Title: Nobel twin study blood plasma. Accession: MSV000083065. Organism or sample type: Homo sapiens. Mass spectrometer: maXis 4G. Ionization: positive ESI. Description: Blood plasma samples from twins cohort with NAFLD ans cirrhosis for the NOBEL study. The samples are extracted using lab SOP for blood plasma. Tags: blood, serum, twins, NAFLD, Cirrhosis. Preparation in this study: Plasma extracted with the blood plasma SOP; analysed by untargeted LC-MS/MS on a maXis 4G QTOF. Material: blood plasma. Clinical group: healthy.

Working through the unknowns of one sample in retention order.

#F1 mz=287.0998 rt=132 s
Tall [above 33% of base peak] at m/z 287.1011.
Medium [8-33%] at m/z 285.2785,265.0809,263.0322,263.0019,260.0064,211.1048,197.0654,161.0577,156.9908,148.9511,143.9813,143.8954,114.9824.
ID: Tentative composition C13H16N2NaO4+. A better scan would help confirm this.

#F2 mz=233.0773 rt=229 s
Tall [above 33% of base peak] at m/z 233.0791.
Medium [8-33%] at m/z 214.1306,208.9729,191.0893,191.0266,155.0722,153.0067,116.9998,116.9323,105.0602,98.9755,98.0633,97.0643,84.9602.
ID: Tentative composition C11H14NaO4+. Another ion of the same compound would help confirm this. Much of the strong signal is not assigned to this ion.

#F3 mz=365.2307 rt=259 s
Tall [above 33% of base peak] at m/z 329.2115 [C21H29O3+ (loss of 2 H2O)].
Medium [8-33%] at m/z 365.2322 [C21H33O5+ precursor],362.9900,347.2217 [C21H31O4+ (loss of H2O)],283.2011,269.1911 [C19H25O+ (loss of C2H8O4)],243.1805,215.1401,201.1284 [C14H17O+],191.1066 [C12H15O2+],159.0803 [C11H11O+],149.0952 [C10H13O+],143.0851 [C11H11+],133.0658 [C9H9O+].
ID: Tentatively Tetrahydrocortisone, CC12CCC(O)CC1CCC1C2C(=O)CC2(C)C1CCC2(O)C(=O)CO (C21H32O5, [M+H]+). A better scan would help confirm this. (p = 0.51).
Chance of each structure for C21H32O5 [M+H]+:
- 51% Tetrahydrocortisone, CC12CCC(O)CC1CCC1C2C(=O)CC2(C)C1CCC2(O)C(=O)CO
- 8% Tetrahydroaldosterone, CC12CCC(O)CC1CCC1C2C2CC3(C(O)O2)C(C(=O)CO)CCC13
- 41% something else

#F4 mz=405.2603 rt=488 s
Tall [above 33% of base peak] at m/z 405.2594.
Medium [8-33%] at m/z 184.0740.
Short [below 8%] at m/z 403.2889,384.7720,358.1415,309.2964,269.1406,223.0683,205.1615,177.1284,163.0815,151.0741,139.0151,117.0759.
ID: Unassigned.
